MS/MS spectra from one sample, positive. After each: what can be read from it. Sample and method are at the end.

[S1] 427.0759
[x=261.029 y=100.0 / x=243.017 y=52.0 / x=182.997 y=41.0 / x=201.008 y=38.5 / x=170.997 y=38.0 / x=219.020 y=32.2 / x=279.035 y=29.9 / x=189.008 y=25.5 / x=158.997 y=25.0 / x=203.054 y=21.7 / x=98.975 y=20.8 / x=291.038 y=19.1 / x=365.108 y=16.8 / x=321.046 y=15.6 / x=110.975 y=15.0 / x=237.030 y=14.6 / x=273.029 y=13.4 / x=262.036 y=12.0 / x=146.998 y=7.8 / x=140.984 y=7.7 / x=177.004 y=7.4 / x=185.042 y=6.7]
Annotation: Reads as metal adduct ion. Estimated probability 0.58. Eluted at 25 s.

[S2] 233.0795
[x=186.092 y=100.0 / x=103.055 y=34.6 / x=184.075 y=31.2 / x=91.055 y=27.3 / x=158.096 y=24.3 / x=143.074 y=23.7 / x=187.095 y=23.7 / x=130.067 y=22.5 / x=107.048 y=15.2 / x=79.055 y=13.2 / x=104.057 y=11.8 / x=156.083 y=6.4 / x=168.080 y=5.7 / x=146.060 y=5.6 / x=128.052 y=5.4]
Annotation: Fragments with one fitting formula: 91.055 C7H7+. No formula scored well. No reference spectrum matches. Eluted at 262 s.

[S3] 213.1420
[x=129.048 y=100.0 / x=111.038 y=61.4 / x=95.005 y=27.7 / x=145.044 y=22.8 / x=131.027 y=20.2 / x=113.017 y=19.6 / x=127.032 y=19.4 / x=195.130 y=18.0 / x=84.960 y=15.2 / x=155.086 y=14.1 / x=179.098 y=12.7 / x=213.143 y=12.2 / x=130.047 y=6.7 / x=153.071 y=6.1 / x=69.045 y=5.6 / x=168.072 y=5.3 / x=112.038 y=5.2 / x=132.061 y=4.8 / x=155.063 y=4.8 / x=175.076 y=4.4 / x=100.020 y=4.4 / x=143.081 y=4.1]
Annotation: Fragments with one fitting formula: 69.045 C3H5N2+. No formula scored well. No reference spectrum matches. Eluted at 270 s.

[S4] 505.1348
[x=301.071 y=100.0 C16H13O6+ / x=302.070 y=16.6 / x=286.044 y=11.3 / x=303.081 y=5.0]
Annotation: Ion C24H25O12+, likely [M+H]+ of C24H24O12; structure open. Likely class: Flavonoids. Estimated probability 0.71. Eluted at 287 s.

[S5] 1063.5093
[x=1063.506 y=100.0 precursor / x=361.075 y=21.8 C12H18NaO11+ / x=725.425 y=10.1 / x=231.084 y=5.5 C8H16NaO6+ / x=362.070 y=4.2 / x=726.420 y=4.1 / x=727.454 y=4.0 C44H64NaO7+ / x=90.976 y=3.9 / x=644.005 y=3.9]
Annotation: Tentative composition C52H80NaO21+. Likely class: Steroids and steroid derivatives. Estimated probability 0.69. Eluted at 339 s.

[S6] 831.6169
[x=427.304 y=100.0 C22H44NaO6+ / x=428.307 y=26.3 / x=184.073 y=15.9 C9H12O4+• / x=429.310 y=4.1]
Annotation: [2M+Na]+ of C22H44O6; a weak lead is [3-(2,3-dihydroxypropoxy)-2-hydroxypropyl] hexadecanoate, CCCCCCCCCCCCCCCC(=O)OCC(O)COCC(O)CO or something close to it. Likely class: Glycerolipids. This ion alone may not settle the call. Estimated probability 0.50. Eluted at 489 s.

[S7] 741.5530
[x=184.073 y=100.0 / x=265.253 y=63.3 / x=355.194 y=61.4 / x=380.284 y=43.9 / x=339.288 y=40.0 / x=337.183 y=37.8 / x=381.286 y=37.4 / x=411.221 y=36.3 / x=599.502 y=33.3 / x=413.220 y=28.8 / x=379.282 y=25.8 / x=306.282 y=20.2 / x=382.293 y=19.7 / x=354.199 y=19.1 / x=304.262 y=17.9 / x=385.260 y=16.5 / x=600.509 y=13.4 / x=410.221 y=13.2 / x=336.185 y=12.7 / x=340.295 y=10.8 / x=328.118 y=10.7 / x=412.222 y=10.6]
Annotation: No formula scored well. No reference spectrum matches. Eluted at 523 s.

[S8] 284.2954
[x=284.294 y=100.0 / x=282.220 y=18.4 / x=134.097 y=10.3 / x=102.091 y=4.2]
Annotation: Ion C18H38NO+, likely [M+H]+ of C18H37NO; structure open. Eluted at 534 s.

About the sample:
Source given for the study: food metagenome
Mass spectrometer: maXis
Preparation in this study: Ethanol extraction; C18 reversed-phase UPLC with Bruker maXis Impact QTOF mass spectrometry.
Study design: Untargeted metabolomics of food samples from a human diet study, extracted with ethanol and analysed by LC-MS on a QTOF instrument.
Extract: ethanol
Method: C18 RP-UPLC, Bruker maXis Impact QTOF
Material: food
Title: ONR - Human Diet - QTOF
Keywords: food
